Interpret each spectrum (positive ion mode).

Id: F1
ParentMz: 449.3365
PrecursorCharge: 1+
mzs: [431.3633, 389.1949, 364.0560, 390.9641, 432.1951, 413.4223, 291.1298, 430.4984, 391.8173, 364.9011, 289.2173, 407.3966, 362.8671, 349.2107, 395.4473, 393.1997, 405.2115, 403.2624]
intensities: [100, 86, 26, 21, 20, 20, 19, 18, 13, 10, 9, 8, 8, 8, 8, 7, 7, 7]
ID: Ion formula probably C26H45N2O4+. A better scan would help confirm this. Much of the strong signal is not assigned to this ion. Observed at 11.0 min.

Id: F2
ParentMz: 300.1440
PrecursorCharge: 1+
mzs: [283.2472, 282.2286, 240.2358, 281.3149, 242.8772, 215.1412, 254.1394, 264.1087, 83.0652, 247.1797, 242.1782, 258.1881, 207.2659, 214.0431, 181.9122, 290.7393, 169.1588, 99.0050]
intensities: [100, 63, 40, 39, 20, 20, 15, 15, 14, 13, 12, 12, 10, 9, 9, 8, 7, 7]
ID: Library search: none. No confident formula. Precursor loses CH2O2 to 254.1394. By mass alone: 169.1588 C11H21O+. Observed at 11.1 min.

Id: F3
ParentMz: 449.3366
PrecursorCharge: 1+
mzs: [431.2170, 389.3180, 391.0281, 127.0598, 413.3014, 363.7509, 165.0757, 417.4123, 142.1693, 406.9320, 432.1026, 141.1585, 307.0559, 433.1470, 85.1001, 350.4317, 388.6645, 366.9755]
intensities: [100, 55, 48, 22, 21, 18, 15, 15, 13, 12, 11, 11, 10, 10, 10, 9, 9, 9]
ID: Ion formula probably C26H45N2O4+. A better scan would help confirm this. Much of the strong signal is not assigned to this ion. Observed at 11.2 min.

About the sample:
Organism or sample type: Homo sapiens
Preparation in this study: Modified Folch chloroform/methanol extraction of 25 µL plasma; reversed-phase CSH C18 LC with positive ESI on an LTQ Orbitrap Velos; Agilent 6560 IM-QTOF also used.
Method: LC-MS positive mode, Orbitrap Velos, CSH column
Extract: modified Folch chloroform/methanol
Material: plasma
Title: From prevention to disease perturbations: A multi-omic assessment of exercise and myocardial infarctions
